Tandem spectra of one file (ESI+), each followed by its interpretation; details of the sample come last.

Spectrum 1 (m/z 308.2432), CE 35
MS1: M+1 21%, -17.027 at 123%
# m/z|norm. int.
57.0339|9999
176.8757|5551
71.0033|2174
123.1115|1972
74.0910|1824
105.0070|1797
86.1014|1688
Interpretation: Best ion formula, uncertain: C15H34NO5+. Another ion of the same compound would help confirm this. tR 931 s.

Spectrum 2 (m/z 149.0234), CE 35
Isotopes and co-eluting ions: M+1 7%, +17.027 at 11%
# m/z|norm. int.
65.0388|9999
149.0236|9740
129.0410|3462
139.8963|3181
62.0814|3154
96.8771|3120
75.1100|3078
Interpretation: The ion is C8H5O3+. Possibly formed in the source. tR 931 s.

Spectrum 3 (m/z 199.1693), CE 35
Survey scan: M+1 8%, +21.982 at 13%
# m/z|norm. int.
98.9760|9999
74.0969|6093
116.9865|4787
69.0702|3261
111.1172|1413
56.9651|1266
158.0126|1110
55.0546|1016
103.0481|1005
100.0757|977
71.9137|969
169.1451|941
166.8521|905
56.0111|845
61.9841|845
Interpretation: Best ion formula, uncertain: C12H23O2+. Possibly formed in the source. Some main peaks are unassigned, so the spectrum may be mixed. tR 931 s.

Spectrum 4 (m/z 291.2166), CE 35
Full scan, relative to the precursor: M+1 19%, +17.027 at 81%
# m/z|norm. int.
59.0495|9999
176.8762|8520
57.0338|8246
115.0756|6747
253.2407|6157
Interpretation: Best ion formula, uncertain: C15H31O5+. tR 931 s.
Peak assignments: 57.0338 C3H5O+ | 59.0495 C3H7O+ | 115.0756 C6H11O2+
Chance of each structure for C15H30O5 [M+H]+: 2-[2-[2-(2-prop-2-enoxypropoxy)propoxy]propoxy]propan-1-ol, C=CCOC(C)COC(C)COC(C)COC(C)CO 0.07 | CCCOCC(C)OCC(C)OCC(C)OC(=O)CC 0.04 | 2-[2-[2-(2-prop-1-enoxypropoxy)propoxy]propoxy]propan-1-ol, CC=COC(C)COC(C)COC(C)COC(C)CO (in silico) 0.04 | 2-[2-(2-propoxypropoxy)propoxy]propyl propanoate, CCCOC(C)COC(C)COC(C)COC(=O)CC 0.03 | not listed 0.82

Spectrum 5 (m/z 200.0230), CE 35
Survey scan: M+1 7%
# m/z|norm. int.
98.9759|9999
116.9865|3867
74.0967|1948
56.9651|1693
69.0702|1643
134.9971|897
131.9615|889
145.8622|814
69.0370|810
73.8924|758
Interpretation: Reads as inorganic or metal-containing ion. tR 931 s.

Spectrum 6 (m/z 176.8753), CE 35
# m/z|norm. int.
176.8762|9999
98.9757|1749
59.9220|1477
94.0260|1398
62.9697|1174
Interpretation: Reads as inorganic or metal-containing ion. tR 930 s.

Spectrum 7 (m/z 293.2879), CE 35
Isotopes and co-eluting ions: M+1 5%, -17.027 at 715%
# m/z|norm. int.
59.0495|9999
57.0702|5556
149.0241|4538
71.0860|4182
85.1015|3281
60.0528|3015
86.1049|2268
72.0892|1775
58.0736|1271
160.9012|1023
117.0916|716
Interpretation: Likely formula C16H34O3 ([M+NH4]+, ion C16H38NO3+). What was isolated is the M+1 isotope of that ion. tR 931 s.

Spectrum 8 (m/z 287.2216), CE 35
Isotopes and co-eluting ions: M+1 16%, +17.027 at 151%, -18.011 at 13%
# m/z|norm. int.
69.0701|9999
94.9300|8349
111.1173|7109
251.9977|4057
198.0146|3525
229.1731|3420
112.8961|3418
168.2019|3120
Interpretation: Likely 2,2,4-Trimethyl-1,3-pentadienol diisobutyrate, CC(C)C(=O)OCC(C)(C)C(OC(=O)C(C)C)C(C)C (C16H30O4, [M+H]+). Some main peaks are unassigned, so the spectrum may be mixed. tR 931 s.

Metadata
Sample origin: Vibrio cholerae
Instrument: Thermo Fusion Orbitrap
Study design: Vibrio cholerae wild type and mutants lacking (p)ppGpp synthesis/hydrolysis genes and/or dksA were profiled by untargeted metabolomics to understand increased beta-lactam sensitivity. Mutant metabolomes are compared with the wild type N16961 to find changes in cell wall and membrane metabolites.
Strain: N16961 background
Method: hilic pos
Material: bacterial cells
Sample: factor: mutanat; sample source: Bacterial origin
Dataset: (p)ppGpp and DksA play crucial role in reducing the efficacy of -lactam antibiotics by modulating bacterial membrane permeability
